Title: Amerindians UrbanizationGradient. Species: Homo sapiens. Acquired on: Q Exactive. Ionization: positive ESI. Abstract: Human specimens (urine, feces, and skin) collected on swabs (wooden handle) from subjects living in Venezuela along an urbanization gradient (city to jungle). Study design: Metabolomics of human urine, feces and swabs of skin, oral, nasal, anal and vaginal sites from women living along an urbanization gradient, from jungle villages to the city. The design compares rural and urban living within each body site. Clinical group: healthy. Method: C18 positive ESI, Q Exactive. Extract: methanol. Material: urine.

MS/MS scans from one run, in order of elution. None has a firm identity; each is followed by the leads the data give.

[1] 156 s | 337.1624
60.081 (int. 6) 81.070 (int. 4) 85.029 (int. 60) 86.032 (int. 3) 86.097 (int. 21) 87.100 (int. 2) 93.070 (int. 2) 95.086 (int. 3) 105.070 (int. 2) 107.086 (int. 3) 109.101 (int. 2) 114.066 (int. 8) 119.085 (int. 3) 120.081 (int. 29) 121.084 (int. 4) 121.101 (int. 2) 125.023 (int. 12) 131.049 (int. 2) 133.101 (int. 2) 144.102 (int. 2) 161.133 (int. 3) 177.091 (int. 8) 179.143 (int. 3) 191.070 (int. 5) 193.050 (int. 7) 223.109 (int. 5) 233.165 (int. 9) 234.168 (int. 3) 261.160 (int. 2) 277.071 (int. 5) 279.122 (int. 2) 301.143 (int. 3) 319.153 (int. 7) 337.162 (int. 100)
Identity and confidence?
Neutral losses: H2O to 319.153. By mass alone: 161.133 C12H17+, 125.023 C6H5O3+, 120.081 C8H10N+, 114.066 C4H8N3O+, 95.086 C7H11+, 86.097 C5H12N+, 85.029 C4H5O2+, 81.070 C6H9+, 60.081 C3H10N+. Ranked ion formulas (unconfirmed): C14H21N6O4+ (88% of fragment height).

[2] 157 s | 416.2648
60.081 (int. 17)[C3H10N+] 67.055 (int. 4)[C5H7+] 69.070 (int. 3)[C5H9+] 71.086 (int. 25)[C5H11+] 79.055 (int. 3)[C6H7+] 81.034 (int. 6)[C5H5O+] 81.070 (int. 7)[C6H9+] 85.029 (int. 41)[C4H5O2+] 93.070 (int. 5)[C7H9+] 95.049 (int. 2)[C6H7O+] 95.086 (int. 4)[C7H11+] 99.081 (int. 36)[C6H11O+] 105.070 (int. 2)[C8H9+] 107.086 (int. 3)[C8H11+] 109.101 (int. 3)[C8H13+] 117.070 (int. 2)[C9H9+] 119.086 (int. 3)[C9H11+] 120.081 (int. 2)[C8H10N+] 121.065 (int. 2)[C8H9O+] 123.117 (int. 3)[C9H15+] 131.049 (int. 2)[C9H7O+] 131.085 (int. 2)[C10H11+] 133.101 (int. 3)[C10H13+] 135.117 (int. 2)[C10H15+] 144.102 (int. 6)[C7H14NO2+] 149.133 (int. 2)[C11H17+] 151.112 (int. 5)[C10H15O+] 159.117 (int. 3)[C12H15+] 173.133 (int. 2)[C13H17+] 177.127 (int. 7)[C12H17O+] 191.143 (int. 5)[C13H19O+] 205.086 (int. 4)[C12H13O3+] 219.138 (int. 3)[C14H19O2+] 223.097 (int. 2)[C12H15O4+] 321.170 (int. 7)[C18H25O5+ (loss of C3H13NO2)] 416.265 (int. 100)[C21H38NO7+ precursor]
Annotation?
Tentatively the lipid CAR 14:2;O3 (C21H37NO7, [M+H]+).

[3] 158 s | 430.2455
81.070 (int. 11)[C6H9+] 84.081 (int. 7)[C5H10N+] 85.029 (int. 5)[C4H5O2+] 95.086 (int. 6)[C7H11+] 99.044 (int. 5)[C5H7O2+] 102.092 (int. 7)[C5H12NO+] 114.066 (int. 3) 115.039 (int. 12)[C5H7O3+] 119.086 (int. 3) 123.117 (int. 28)[C9H15+] 131.049 (int. 3) 133.101 (int. 6)[C10H13+] 137.060 (int. 13)[C8H9O2+] 141.019 (int. 3) 159.066 (int. 26)[C7H11O4+] 159.117 (int. 4) 176.092 (int. 4)[C7H14NO4+] 177.128 (int. 5)[C12H17O+] 191.143 (int. 4) 216.123 (int. 100)[C10H18NO4+] 217.126 (int. 5) 219.138 (int. 6)[C14H19O2+] 233.118 (int. 19)[C14H17O3+] 235.134 (int. 3) 235.170 (int. 6)[C15H23O2+] 242.140 (int. 4)[C12H20NO4+] 243.055 (int. 4) 251.128 (int. 7)[C14H19O4+] 253.141 (int. 20) 254.145 (int. 7) 255.102 (int. 9) 255.157 (int. 4) 291.196 (int. 5)[C18H27O3+] 430.244 (int. 27)[C21H36NO8+ precursor]
What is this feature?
Ion formula probably C21H36NO8+. This scan alone may not settle the call.
Ranked candidates for C21H35NO8 [M+H]+: 40% COC(=O)CCC(=O)OCCN1C(C)(C)CC(OC(=O)CCC(=O)OC)CC1(C)C; 60% none of these
